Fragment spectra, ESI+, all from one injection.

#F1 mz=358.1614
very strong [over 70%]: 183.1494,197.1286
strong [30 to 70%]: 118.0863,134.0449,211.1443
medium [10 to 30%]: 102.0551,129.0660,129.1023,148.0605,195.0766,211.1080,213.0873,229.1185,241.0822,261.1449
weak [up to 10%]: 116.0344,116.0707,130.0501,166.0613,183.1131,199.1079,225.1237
Best ion formula, uncertain: C15H24N3O7+. A better scan would help confirm this. Confidence 0.65. Retention time: 1.5 min.
Assigned peaks: 261.1449 C11H21N2O5+; 241.0822 C10H13N2O5+; 229.1185 C10H17N2O4+; 225.1237 C11H17N2O3+; 213.0873 C9H13N2O4+; 211.1443 C11H19N2O2+; 211.1080 C10H15N2O3+; 199.1079 C9H15N2O3+; 197.1286 C10H17N2O2+; 195.0766 C9H11N2O3+; 183.1494 C10H19N2O+; 183.1131 C9H15N2O2+; 166.0613 C7H8N3O2+; 148.0605 C5H10NO4+; 134.0449 C4H8NO4+; 130.0501 C5H8NO3+; 129.1023 C6H13N2O+; 129.0660 C5H9N2O2+; 118.0863 C5H12NO2+; 116.0707 C5H10NO2+; 116.0344 C4H6NO3+; 102.0551 C4H8NO2+

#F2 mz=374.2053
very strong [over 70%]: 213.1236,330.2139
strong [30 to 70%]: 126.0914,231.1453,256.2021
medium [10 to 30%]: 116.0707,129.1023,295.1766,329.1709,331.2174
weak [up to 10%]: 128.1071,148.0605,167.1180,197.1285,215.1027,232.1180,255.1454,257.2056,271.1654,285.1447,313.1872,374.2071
Small ions: 167.1180 C9H15N2O+, 148.0605 C5H10NO4+, 129.1023 C6H13N2O+, 128.1071 C7H14NO+, 126.0914 C7H12NO+, 116.0707 C5H10NO2+. Retention time: 1.7 min.

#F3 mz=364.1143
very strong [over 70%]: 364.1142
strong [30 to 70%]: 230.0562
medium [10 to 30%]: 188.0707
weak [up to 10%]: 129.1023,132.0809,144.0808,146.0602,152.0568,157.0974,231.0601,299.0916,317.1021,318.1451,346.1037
[M+H]+ of C16H17N3O7, probably 7,8-Didemethyl-8-hydroxy-5-deazariboflavin, O=c1nc2n(CC(O)C(O)C(O)CO)c3cc(O)ccc3cc-2c(=O)[nH]1. Confidence 0.82. Retention time: 1.9 min.
Chance of each structure for C16H17N3O7 [M+H]+: 7,8-Didemethyl-8-hydroxy-5-deazariboflavin, O=c1nc2n(CC(O)C(O)C(O)CO)c3cc(O)ccc3cc-2c(=O)[nH]1 (0.82); other (0.18)
Assigned peaks: 364.1142 precursor; 346.1037 C16H16N3O6+; 230.0562 C11H8N3O3+ from *n1c2nc(=O)[nH]c(=O)c-2cc2ccc(O)cc21; 188.0707 C11H10NO2+; 157.0974 C7H13N2O2+; 146.0602 C9H8NO+; 144.0808 C10H10N+; 132.0809 C9H10N+; 129.1023 C6H13N2O+

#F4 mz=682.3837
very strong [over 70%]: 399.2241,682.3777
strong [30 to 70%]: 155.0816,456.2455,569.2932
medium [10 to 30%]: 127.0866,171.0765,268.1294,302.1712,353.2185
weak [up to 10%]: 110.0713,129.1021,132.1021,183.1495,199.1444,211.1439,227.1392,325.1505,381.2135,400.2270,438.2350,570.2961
Small ions: 171.0765 C7H11N2O3+, 155.0816 C7H11N2O2+, 132.1021 C6H14NO2+, 129.1021 C6H13N2O+, 127.0866 C6H11N2O+, 110.0713 C5H8N3+. Retention time: 2.7 min.

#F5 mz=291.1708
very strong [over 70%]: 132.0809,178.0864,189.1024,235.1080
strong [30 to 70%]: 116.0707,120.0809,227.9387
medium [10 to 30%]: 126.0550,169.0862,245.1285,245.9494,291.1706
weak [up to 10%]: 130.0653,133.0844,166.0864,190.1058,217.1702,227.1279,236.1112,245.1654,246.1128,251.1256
Ion C16H23N2O3+, likely [M+H]+ of C16H22N2O3; structure open. Confidence 0.87. Retention time: 3.2 min.
Assigned peaks: 291.1706 precursor; 246.1128 C14H16NO3+; 245.1654 C15H21N2O+; 245.1285 C14H17N2O2+; 235.1080 C12H15N2O3+; 217.1702 C14H21N2+; 189.1024 C11H13N2O+; 178.0864 C10H12NO2+; 169.0862 C9H13O3+; 166.0864 C9H12NO2+; 132.0809 C9H10N+; 130.0653 C9H8N+; 126.0550 C6H8NO2+; 116.0707 C5H10NO2+

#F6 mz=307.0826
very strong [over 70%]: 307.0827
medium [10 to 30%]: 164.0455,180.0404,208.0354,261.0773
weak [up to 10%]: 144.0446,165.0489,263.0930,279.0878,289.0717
Ion C16H11N4O3+, likely [M+H]+ of C16H10N4O3; structure open. Confidence 0.98. Retention time: 3.6 min.
Assigned peaks: 307.0827 precursor; 289.0717 C16H9N4O2+; 279.0878 C15H11N4O2+; 263.0930 C15H11N4O+; 261.0773 C15H9N4O+; 180.0404 C7H6N3O3+; 164.0455 C7H6N3O2+; 144.0446 C9H6NO+

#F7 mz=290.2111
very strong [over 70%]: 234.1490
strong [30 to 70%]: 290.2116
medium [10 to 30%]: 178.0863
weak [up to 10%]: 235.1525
Losses from the precursor: C4H8 to 234.1490. Tentative formulas, best first: C18H28NO2+ (71% of fragment height). Top candidate: [M+H]+ of C18H27NO2. Under C18H28NO2+: peaks explained: 234.1490 C14H20NO2+, 178.0863 C10H12NO2+. Retention time: 6.9 min.

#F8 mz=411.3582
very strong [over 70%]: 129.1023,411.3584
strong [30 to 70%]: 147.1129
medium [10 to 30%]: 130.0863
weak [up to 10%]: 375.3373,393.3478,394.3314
Probably FA 18:1 amide of lysine, C24H46N2O3, as [M+H]+. Confidence 0.73. Retention time: 7.0 min.
Assigned peaks: 411.3584 precursor; 394.3314 C24H44NO3+; 393.3478 C24H45N2O2+; 375.3373 C24H43N2O+; 147.1129 C6H15N2O2+; 130.0863 C6H12NO2+; 129.1023 C6H13N2O+

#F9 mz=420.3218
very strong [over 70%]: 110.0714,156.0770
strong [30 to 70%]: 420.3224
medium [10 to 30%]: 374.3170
A weak lead: FA 18:1 amide of histidine, C24H41N3O3, [M+H]+. Confidence 0.59. Retention time: 7.0 min.
Assigned peaks: 420.3224 precursor; 374.3170 C23H40N3O+; 156.0770 C6H10N3O2+; 110.0714 C5H8N3+

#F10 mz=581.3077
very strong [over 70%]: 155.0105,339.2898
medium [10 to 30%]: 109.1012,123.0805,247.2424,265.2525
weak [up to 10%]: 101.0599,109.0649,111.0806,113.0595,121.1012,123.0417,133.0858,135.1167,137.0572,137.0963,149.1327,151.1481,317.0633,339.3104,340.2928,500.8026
A weak lead: LPI 18:1, C27H51O12P, [M+H-H2O]+. This ion alone may not settle the call. Confidence 0.52. Retention time: 7.5 min.
Assigned peaks: 339.2898 C21H39O3+; 317.0633 C9H18O10P+; 265.2525 C18H33O+; 247.2424 C18H31+; 155.0105 C3H8O5P+; 151.1481 C11H19+; 149.1327 C11H17+; 137.0963 C9H13O+; 135.1167 C10H15+; 133.0858 C6H13O3+; 123.0805 C8H11O+; 121.1012 C9H13+; 113.0595 C6H9O2+; 111.0806 C7H11O+; 109.1012 C8H13+; 109.0649 C7H9O+; 101.0599 C5H9O2+

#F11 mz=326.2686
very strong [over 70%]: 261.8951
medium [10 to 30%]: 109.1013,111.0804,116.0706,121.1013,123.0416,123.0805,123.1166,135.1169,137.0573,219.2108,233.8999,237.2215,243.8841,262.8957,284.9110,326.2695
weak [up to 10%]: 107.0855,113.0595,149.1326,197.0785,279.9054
Best ion formula, uncertain: C19H36NO3+. Much of the strong signal is not assigned to this ion. Retention time: 7.8 min.

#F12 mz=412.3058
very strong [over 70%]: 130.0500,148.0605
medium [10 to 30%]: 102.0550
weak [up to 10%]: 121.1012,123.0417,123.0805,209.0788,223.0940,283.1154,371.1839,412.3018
A weak lead: FA 18:1 amide of glutamic acid, C23H41NO5, [M+H]+. Confidence 0.52. Retention time: 7.9 min.
Assigned peaks: 412.3018 precursor; 148.0605 C5H10NO4+; 130.0500 C5H8NO3+; 123.0805 C8H11O+; 121.1012 C9H13+; 102.0550 C4H8NO2+

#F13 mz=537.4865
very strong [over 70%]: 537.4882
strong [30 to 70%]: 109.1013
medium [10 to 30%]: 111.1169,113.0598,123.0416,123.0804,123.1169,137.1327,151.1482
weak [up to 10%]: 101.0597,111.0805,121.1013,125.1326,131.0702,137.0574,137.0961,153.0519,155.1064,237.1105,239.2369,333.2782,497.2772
Small ions: 155.1064 C9H15O2+, 151.1482 C11H19+, 137.1327 C10H17+, 137.0961 C9H13O+, 131.0702 C6H11O3+, 125.1326 C9H17+, 123.1169 C9H15+, 123.0804 C8H11O+, 121.1013 C9H13+, 113.0598 C6H9O2+, 111.1169 C8H15+, 111.0805 C7H11O+, 109.1013 C8H13+, 101.0597 C5H9O2+. Tentative formulas, best first: C34H65O4+ (78% of fragment height). Retention time: 8.2 min.

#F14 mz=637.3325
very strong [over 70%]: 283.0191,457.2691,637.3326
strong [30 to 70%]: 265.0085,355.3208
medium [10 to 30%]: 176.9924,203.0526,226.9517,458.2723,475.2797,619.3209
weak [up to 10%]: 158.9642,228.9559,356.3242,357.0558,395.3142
A weak lead: LPI 19:0, C28H55O12P, [M+Na]+. Confidence 0.61. Retention time: 10.7 min.
Assigned peaks: 637.3326 precursor; 619.3209 C28H53NaO11P+; 475.2797 C22H45NaO7P+; 457.2691 C22H43NaO6P+; 395.3142 C22H44NaO4+; 357.0558 C9H19NaO11P+; 355.3208 C22H43O3+; 283.0191 C6H13NaO9P+; 265.0085 C6H11NaO8P+; 203.0526 C6H12NaO6+; 176.9924 C3H7NaO5P+

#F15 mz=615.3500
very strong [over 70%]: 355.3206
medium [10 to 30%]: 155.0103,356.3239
A weak lead: LPI 19:0, C28H55O12P, [M+H]+. Confidence 0.64. Retention time: 10.8 min.
Assigned peaks: 355.3206 C22H43O3+; 155.0103 C3H8O5P+

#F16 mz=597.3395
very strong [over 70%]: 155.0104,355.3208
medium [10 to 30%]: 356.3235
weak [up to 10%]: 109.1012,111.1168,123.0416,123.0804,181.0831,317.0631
A weak lead: LPI 19:0, C28H55O12P, [M+H-H2O]+. This ion alone may not settle the call. Confidence 0.50. Retention time: 10.8 min.
Assigned peaks: 355.3208 C22H43O3+; 317.0631 C9H18O10P+; 155.0104 C3H8O5P+; 123.0804 C8H11O+; 111.1168 C8H15+; 109.1012 C8H13+

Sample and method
Source: Rhodococcus sp. OK269
MS platform: Q Exactive
Extract: methanol-water (1:1)
Medium: R2A
Strain: Rhodococcus sp. OK269
Method: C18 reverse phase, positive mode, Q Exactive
Material: culture supernatant
Project: Populus trees 153 microbial isolates
Tags: Populus tree, Plant-microbiome
MassIVE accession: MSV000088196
